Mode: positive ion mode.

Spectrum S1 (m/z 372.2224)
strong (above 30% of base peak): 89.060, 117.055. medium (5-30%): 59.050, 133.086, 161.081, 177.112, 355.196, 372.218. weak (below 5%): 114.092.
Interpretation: [M+NH4]+ of C15H30O9, probably COC(=O)COCCOCCOCCOCCOCCOCCO. tR 200 s.
Candidates for C15H30O9 [M+NH4]+, with the chance of each: COC(=O)COCCOCCOCCOCCOCCOCCO: 73%; O=C(O)CCOCCOCCOCCOCCOCCOCCO: 5%; none of these: 22%
Peak formulas, by exact mass: 59.050 = C3H7O+; 89.060 = C4H9O2+ (piece *CCOCCO); 117.055 = C5H9O3+; 133.086 = C6H13O3+ (piece *CCOCCOCCO); 161.081 = C7H13O4+; 177.112 = C8H17O4+ (piece *CCOCCOCCOCCO)

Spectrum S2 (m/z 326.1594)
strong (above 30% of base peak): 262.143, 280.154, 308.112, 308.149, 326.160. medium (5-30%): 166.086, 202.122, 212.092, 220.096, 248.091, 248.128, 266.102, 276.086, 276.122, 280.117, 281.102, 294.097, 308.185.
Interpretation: Ion C16H24NO6+, likely [M+H]+ of C16H23NO6; structure open. Class: Carboxylic acids and derivatives. This scan alone may not settle the call. tR 197 s.
Peak formulas, by exact mass: 166.086 = C9H12NO2+; 202.122 = C13H16NO+; 212.092 = C10H14NO4+; 262.143 = C15H20NO3+ (CH2O2 + H2O lost); 280.154 = C15H22NO4+ (CH2O2 lost); 281.102 = C14H17O6+ (C2H7N lost); 326.160 = C16H24NO6+ (precursor)

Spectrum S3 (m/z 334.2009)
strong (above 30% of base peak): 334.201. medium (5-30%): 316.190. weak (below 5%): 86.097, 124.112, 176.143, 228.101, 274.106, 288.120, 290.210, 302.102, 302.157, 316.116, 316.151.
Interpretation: Ion C19H28NO4+, likely [M+H]+ of C19H27NO4; structure open. tR 194 s.

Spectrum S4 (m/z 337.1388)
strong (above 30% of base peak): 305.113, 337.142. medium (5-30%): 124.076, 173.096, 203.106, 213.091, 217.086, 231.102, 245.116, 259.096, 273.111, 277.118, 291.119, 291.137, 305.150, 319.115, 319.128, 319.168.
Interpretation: Best ion formula, uncertain: C16H21N2O6+. tR 196 s.
Peak formulas, by exact mass: 124.076 = C7H10NO+; 173.096 = C12H13O+; 203.106 = C13H15O2+; 213.091 = C14H13O2+; 217.086 = C13H13O3+; 231.102 = C14H15O3+; 277.118 = C14H17N2O4+ (C2H4O2 lost); 305.113 = C15H17N2O5+ (CH4O lost); 337.142 = C16H21N2O6+ (precursor)

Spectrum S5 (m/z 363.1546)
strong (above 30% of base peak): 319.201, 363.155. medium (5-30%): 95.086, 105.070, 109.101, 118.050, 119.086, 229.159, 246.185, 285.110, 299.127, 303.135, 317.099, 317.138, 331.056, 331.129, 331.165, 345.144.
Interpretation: Ion C18H23N2O6+, likely [M+H]+ of C18H22N2O6; structure open. This scan alone may not settle the call. tR 191 s.
Peak formulas, by exact mass: 95.086 = C7H11+; 105.070 = C8H9+; 109.101 = C8H13+; 118.050 = C4H8NO3+; 119.086 = C9H11+; 229.159 = C16H21O+; 303.135 = C16H19N2O4+ (C2H4O2 lost); 331.129 = C17H19N2O5+ (CH4O lost); 345.144 = C18H21N2O5+ (H2O lost); 363.155 = C18H23N2O6+ (precursor)

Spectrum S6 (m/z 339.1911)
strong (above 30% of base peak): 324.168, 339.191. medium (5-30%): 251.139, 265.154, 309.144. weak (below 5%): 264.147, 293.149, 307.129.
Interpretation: Best ion formula, uncertain: C17H27N2O5+. tR 190 s.

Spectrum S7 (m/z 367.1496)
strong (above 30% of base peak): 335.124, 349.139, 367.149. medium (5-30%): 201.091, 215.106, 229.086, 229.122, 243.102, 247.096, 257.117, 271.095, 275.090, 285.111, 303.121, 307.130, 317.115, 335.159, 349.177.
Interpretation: Ion C17H23N2O7+, likely [M+H]+ of C17H22N2O7; structure open. This scan alone may not settle the call. tR 189 s.
Peak formulas, by exact mass: 201.091 = C13H13O2+; 215.106 = C14H15O2+; 229.086 = C14H13O3+; 229.122 = C15H17O2+; 243.102 = C15H15O3+; 247.096 = C14H15O4+; 257.117 = C16H17O3+; 307.130 = C15H19N2O5+ (C2H4O2 lost); 335.124 = C16H19N2O6+ (CH4O lost); 367.149 = C17H23N2O7+ (precursor)

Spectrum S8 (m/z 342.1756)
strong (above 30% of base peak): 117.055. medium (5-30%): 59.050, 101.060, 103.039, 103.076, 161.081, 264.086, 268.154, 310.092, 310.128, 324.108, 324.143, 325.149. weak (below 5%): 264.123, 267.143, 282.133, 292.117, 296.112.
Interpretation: [M+NH4]+ of C13H24O9; best candidate, uncertain: COC(=O)COCCOCCOCCOCCOCC(=O)O. This scan alone may not settle the call. tR 193 s.
Candidates for C13H24O9 [M+NH4]+, with the chance of each: COC(=O)COCCOCCOCCOCCOCC(=O)O: 54%; none of these: 46%
Peak formulas, by exact mass: 59.050 = C3H7O+; 101.060 = C5H9O2+; 103.039 = C4H7O3+; 103.076 = C5H11O2+; 117.055 = C5H9O3+; 161.081 = C7H13O4+

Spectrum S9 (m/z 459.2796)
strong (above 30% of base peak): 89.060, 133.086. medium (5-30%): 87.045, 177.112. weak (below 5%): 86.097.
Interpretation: Likely decaethylene glycol, OCCOCCOCCOCCOCCOCCOCCOCCOCCOCCO or a close isomer (C20H42O11, [M+H]+). tR 199 s.
Candidates for C20H42O11 [M+H]+, with the chance of each: decaethylene glycol, OCCOCCOCCOCCOCCOCCOCCOCCOCCOCCO: 45%; none of these: 55%
Peak formulas, by exact mass: 87.045 = C4H7O2+; 89.060 = C4H9O2+; 133.086 = C6H13O3+; 177.112 = C8H17O4+

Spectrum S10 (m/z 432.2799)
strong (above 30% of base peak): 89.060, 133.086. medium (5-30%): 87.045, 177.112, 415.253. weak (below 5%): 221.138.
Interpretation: [M+NH4]+ of C18H38O10, probably Nonaethylene glycol, OCCOCCOCCOCCOCCOCCOCCOCCOCCO. tR 186 s.
Candidates for C18H38O10 [M+NH4]+, with the chance of each: Nonaethylene glycol, OCCOCCOCCOCCOCCOCCOCCOCCOCCO: 88%; none of these: 12%
Peak formulas, by exact mass: 87.045 = C4H7O2+; 89.060 = C4H9O2+ (piece *CCOCCO); 133.086 = C6H13O3+ (piece *CCOCCOCCO); 177.112 = C8H17O4+ (piece *CCOCCOCCOCCO); 221.138 = C10H21O5+ (piece *CCOCCOCCOCCOCCO)

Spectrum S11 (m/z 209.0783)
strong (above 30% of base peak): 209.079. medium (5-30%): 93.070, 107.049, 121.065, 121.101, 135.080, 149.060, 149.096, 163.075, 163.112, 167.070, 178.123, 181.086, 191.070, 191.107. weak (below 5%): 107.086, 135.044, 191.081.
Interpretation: Best ion formula, uncertain: C9H14NaO4+. tR 194 s.

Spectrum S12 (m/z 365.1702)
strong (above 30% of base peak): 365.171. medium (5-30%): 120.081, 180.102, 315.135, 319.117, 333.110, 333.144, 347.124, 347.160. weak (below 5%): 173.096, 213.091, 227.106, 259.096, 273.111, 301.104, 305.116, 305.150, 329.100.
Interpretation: Ion C18H25N2O6+, likely [M+H]+ of C18H24N2O6; structure open. tR 188 s.
Peak formulas, by exact mass: 120.081 = C8H10N+; 173.096 = C12H13O+; 180.102 = C10H14NO2+; 213.091 = C14H13O2+; 227.106 = C15H15O2+; 305.150 = C16H21N2O4+ (C2H4O2 lost); 315.135 = C17H19N2O4+ (CH6O2 lost); 347.160 = C18H23N2O5+ (H2O lost); 365.171 = C18H25N2O6+ (precursor)

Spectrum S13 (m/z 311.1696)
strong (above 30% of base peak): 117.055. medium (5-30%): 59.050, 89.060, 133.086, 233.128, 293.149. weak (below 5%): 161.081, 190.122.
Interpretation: [M+H]+ of C13H26O8; a weak lead is COC(=O)COCCOCCOCCOCCOCCO or something close to it. tR 185 s.
Candidates for C13H26O8 [M+H]+, with the chance of each: COC(=O)COCCOCCOCCOCCOCCO: 35%; none of these: 65%
Peak formulas, by exact mass: 59.050 = C3H7O+; 89.060 = C4H9O2+; 117.055 = C5H9O3+; 133.086 = C6H13O3+; 161.081 = C7H13O4+

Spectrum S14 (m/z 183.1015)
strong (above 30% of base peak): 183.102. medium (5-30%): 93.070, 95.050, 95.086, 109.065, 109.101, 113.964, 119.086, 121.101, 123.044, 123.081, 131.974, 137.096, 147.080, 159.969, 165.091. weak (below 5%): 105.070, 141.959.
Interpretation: Precursor loses H2O to 165.091, CH2O2 to 137.096, C2H4O2 to 123.081, C2H2O3 to 109.101. By mass alone: 137.096 C9H13O+, 123.081 C8H11O+, 123.044 C7H7O2+, 121.101 C9H13+, 119.086 C9H11+, 109.101 C8H13+, 109.065 C7H9O+, 105.070 C8H9+, 95.086 C7H11+, 95.050 C6H7O+, 93.070 C7H9+. No confident formula. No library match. tR 193 s.

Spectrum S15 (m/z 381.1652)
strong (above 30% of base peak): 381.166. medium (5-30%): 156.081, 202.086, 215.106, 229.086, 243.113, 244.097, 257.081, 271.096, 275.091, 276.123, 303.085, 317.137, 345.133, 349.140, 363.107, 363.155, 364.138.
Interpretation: Best ion formula, uncertain: C18H25N2O7+. tR 196 s.
Peak formulas, by exact mass: 156.081 = C11H10N+; 202.086 = C12H12NO2+; 215.106 = C14H15O2+; 229.086 = C14H13O3+; 243.113 = C14H15N2O2+; 244.097 = C14H14NO3+; 257.081 = C15H13O4+; 276.123 = C15H18NO4+; 349.140 = C17H21N2O6+ (CH4O lost); 381.166 = C18H25N2O7+ (precursor)

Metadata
Source given for the study: environmental samples
Extract: PPL solid-phase extraction
Method: laboratory 9
Material: algae extract 15% in marine DOM
Study: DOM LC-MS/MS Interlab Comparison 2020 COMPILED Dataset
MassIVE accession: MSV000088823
